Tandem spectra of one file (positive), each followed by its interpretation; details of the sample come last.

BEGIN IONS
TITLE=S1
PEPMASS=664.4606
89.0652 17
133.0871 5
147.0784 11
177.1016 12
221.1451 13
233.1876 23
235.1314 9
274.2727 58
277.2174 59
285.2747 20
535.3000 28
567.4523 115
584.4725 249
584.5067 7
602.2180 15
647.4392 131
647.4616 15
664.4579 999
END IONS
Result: Tentative composition C34H66NO11+. A better scan would help confirm this. tR 69 s.
Peak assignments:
  274.2727 C16H36NO2+
  277.2174 C18H29O2+
  567.4523 C33H61NO6+•
  647.4392 C34H63O11+ loss of NH3
  664.4579 precursor

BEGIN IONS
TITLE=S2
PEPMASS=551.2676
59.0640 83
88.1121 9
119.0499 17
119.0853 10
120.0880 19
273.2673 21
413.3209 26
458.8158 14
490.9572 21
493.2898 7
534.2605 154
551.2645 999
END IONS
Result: Low-mass fragments fit 119.0853 C9H11+, 88.1121 C5H14N+. tR 71 s.

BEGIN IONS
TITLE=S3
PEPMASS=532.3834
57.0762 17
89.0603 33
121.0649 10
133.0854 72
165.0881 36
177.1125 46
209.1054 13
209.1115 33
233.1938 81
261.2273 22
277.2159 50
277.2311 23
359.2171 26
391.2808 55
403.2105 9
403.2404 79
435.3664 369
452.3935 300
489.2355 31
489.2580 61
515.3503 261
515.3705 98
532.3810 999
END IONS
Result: Ion formula C28H54NO8+; adduct and structure open. A better scan would help confirm this. tR 71 s.

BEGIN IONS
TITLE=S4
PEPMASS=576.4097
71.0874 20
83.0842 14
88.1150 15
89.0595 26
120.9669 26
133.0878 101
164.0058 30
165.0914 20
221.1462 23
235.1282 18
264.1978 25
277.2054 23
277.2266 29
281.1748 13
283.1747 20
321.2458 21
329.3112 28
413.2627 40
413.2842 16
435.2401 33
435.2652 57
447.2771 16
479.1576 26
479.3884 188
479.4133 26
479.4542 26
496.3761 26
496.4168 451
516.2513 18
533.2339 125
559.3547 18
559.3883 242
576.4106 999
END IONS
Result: Ion formula C30H58NO9+; adduct and structure open. A better scan would help confirm this. tR 71 s.

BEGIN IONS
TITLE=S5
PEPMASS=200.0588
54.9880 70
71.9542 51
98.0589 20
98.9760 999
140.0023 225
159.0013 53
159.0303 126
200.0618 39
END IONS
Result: Likely calcium adduct ion: CaC7H14NO3+. tR 67 s.

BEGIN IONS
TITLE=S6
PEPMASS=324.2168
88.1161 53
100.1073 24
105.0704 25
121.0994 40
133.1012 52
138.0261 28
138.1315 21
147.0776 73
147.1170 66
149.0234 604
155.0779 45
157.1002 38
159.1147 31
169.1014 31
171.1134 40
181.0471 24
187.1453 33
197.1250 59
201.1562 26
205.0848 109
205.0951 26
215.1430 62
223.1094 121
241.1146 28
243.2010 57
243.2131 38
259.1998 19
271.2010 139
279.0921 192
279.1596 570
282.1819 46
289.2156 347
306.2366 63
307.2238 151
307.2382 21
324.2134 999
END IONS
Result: Precursor loses C2H7N to 279.1596. Low-mass fragments fit 147.1170 C11H15+, 133.1012 C10H13+. tR 66 s.

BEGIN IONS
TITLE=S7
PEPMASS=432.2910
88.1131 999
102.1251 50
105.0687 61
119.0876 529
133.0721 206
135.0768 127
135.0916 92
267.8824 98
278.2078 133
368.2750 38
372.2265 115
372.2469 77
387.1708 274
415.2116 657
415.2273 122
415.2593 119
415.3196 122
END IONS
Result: Low-mass fragments fit 135.0916 C8H11N2+, 88.1131 C5H14N+. tR 70 s.

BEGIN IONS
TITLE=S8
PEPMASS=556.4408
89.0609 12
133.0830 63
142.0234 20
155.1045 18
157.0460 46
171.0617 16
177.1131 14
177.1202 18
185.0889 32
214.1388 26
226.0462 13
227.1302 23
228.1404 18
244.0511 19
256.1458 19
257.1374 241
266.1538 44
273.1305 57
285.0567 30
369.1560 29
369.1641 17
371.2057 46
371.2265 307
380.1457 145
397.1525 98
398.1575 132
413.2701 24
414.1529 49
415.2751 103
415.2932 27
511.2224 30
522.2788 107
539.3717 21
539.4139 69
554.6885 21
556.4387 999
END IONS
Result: C28H62NO9+; most likely C28H58O9 as [M+NH4]+. No structure assigned. tR 69 s.

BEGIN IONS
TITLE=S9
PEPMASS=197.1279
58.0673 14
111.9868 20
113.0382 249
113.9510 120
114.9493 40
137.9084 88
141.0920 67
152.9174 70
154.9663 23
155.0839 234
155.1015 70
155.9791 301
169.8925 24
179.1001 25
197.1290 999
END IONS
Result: Tentative composition C10H17N2O2+. A better scan would help confirm this. tR 65 s.

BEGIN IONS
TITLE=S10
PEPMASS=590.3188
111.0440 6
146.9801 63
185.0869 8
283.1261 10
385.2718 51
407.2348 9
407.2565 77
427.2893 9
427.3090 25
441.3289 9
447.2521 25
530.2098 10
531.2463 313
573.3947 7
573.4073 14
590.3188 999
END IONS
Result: A weak lead: LPC 22:6, C30H50NO7P, [M+Na]+. tR 69 s.
Peak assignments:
  531.2463 C27H41NaO7P+ loss of C3H9N
  590.3188 precursor

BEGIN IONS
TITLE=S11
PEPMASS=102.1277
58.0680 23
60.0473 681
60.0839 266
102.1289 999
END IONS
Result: Tentative composition C6H16N+. tR 72 s.

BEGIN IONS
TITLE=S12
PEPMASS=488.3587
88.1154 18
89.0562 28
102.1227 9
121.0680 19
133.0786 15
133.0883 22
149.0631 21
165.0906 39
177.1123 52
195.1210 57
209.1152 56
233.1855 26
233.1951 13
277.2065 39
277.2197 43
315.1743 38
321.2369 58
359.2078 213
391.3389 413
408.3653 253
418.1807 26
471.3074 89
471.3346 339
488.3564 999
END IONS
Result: [M+NH4]+ of C26H46O7, probably CC(C)(C)CC(C)(C)c1ccc(OCCOCCOCCOCCOCCOCCO)cc1. Likely class: Benzene and substituted derivatives. A better scan would help confirm this. tR 71 s.
Peak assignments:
  165.0906 C10H13O2+
  359.2078 C18H31O7+ (*c1ccc(OCCOCCOCCOCCOCCOCCO)cc1)
  391.3389 C22H47O5+ loss of C4H3NO2
  471.3346 C26H47O7+ loss of NH3
  488.3564 precursor
Candidates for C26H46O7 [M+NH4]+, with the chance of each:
  CC(C)(C)CC(C)(C)c1ccc(OCCOCCOCCOCCOCCOCCO)cc1, p=72%
  not listed, p=28%

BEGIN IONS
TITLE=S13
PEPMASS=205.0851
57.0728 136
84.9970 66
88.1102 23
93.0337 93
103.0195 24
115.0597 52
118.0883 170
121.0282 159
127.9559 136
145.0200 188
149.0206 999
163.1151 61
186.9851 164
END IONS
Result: Ion formula C12H13O3+; adduct and structure open. Much of the strong signal is not assigned to this ion. tR 67 s.

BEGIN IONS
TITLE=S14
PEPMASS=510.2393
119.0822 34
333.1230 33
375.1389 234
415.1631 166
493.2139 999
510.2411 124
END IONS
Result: Precursor loses NH3 to 493.2139. Candidate ion formulas, none certain: C31H32N3O4+, score 0.22; C28H36N3O4S+, score 0.19; C26H37N3NaO4S+, score 0.09. tR 71 s.

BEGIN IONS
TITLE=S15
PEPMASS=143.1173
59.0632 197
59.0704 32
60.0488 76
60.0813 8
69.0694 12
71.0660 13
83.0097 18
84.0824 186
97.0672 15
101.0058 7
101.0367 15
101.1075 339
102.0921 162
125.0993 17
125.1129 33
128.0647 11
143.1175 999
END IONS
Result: Tentative composition C7H15N2O+. This ion alone may not settle the call. tR 72 s.
Peak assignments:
  101.1075 C5H13N2+ loss of C2H2O
  102.0921 C5H12NO+ loss of C2H3N
  143.1175 precursor

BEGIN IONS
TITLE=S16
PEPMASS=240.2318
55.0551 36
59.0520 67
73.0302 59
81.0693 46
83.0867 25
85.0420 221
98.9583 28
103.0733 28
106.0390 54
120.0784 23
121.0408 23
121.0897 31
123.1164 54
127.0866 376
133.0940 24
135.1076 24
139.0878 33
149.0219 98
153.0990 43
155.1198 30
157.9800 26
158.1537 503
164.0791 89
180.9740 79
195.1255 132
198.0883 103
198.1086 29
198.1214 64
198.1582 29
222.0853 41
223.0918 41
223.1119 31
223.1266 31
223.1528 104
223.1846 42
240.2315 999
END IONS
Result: Ion formula C15H30NO+; adduct and structure open. A better scan would help confirm this. tR 65 s.

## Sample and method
Organism: Mus musculus
Study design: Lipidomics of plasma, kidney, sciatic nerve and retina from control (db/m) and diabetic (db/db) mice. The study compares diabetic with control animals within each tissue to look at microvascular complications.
Sample metadata: enos background: +/+; health: diabetic; material: retina; genotype: db/db
Study: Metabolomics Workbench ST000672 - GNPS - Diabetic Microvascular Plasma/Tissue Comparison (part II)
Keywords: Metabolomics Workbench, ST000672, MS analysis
